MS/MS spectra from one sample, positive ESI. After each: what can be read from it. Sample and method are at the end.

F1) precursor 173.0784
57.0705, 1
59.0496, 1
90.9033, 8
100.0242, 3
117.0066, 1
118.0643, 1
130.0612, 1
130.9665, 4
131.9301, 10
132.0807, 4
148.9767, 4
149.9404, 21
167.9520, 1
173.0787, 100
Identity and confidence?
Reads as inorganic or metal-containing ion. tR 537 s.

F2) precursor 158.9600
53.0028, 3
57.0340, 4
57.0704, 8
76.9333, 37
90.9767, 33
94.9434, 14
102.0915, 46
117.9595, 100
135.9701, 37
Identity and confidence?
Reads as inorganic or metal-containing ion. tR 538 s.

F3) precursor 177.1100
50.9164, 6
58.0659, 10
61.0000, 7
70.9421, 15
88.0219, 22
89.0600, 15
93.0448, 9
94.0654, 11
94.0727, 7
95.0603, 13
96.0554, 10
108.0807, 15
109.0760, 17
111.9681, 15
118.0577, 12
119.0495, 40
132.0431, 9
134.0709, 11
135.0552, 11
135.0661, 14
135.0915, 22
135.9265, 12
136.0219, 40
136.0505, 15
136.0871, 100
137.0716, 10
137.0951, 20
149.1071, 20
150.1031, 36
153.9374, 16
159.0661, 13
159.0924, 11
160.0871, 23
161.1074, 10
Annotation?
Not annotated. tR 540 s.

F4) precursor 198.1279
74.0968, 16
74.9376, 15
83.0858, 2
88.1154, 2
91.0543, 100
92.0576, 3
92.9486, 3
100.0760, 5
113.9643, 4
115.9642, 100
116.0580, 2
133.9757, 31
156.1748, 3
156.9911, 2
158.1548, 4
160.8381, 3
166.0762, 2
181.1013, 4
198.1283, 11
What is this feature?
Ion formula C14H16N+; adduct and structure open. tR 541 s.

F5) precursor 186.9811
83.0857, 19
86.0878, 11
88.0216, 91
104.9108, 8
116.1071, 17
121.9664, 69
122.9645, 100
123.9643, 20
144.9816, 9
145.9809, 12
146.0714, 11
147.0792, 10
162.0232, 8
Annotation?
Losses from the precursor: CH2O2 + H2O to 122.9645. tR 542 s.

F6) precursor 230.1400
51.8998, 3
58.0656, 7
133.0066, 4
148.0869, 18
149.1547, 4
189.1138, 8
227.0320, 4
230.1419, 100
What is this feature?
No annotation. tR 542 s.

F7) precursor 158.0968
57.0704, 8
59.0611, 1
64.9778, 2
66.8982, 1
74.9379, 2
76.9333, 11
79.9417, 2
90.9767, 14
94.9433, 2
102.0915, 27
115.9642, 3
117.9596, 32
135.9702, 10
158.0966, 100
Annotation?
Reads as inorganic or metal-containing ion. tR 543 s.

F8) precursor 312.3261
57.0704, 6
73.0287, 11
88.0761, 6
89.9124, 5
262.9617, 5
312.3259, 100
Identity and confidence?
C20H42NO+; most likely C20H41NO as [M+H]+. No structure assigned. tR 543 s.

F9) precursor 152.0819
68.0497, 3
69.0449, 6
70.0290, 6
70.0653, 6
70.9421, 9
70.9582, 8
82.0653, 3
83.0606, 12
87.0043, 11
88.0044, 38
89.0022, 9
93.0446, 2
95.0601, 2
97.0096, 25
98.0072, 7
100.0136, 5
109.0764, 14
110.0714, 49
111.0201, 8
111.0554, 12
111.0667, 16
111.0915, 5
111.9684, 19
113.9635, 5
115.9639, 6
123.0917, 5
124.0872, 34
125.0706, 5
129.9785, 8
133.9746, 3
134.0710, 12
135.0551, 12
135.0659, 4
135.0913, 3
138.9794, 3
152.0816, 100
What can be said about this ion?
Best ion formula, uncertain: C7H10N3O+. tR 544 s.

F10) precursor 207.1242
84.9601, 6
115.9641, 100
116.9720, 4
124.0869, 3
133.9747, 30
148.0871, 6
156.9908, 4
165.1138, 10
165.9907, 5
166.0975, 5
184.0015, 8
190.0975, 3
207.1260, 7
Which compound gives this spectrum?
Best ion formula, uncertain: C10H15N4O+. This ion alone may not settle the call. Much of the strong signal is not assigned to this ion. tR 545 s.

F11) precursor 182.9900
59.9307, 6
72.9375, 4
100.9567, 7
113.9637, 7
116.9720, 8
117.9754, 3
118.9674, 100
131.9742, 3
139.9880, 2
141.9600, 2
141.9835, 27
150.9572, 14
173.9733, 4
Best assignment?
Reads as inorganic or metal-containing ion. tR 547 s.

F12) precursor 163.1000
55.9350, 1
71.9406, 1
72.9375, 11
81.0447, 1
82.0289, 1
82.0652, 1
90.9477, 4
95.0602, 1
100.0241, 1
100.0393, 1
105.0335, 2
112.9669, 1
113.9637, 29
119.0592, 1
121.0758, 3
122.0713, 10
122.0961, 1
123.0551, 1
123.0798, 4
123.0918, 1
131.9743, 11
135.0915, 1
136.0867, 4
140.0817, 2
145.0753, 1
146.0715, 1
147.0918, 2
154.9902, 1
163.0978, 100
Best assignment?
No confident match or formula. tR 547 s.

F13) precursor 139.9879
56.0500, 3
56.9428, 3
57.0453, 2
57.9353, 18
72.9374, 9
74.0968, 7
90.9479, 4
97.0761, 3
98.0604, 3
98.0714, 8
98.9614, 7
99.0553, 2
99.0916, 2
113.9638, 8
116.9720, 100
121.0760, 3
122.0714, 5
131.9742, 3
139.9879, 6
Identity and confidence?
Likely nickel adduct ion: NiC4H6N2+. tR 551 s.

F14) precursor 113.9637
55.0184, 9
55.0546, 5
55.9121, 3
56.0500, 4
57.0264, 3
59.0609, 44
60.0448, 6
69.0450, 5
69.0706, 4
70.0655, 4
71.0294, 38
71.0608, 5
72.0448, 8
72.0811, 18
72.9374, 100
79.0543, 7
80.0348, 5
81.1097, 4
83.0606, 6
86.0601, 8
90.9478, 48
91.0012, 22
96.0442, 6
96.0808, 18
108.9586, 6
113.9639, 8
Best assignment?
Likely iron adduct ion: FeC2H4NO+. A better scan would help confirm this. tR 552 s.

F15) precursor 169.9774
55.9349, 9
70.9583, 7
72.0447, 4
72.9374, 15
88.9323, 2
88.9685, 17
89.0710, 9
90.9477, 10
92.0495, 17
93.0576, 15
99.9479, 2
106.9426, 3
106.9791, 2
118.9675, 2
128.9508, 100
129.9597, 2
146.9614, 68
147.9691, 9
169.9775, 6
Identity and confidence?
Reads as inorganic or metal-containing ion. tR 553 s.

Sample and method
Source given for the study: C57BL/6N
MS platform: Q Exactive
Preparation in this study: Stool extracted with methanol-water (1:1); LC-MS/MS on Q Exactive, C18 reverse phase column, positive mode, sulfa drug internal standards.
Sample metadata: extract: methanol-water (1:1); latitude and longitude as deposited: 42.06 N, 87.67 W; time: post stress; method: C18 reverse phase, positive mode, Q Exactive
Project: ONR Primary - Stool
MassIVE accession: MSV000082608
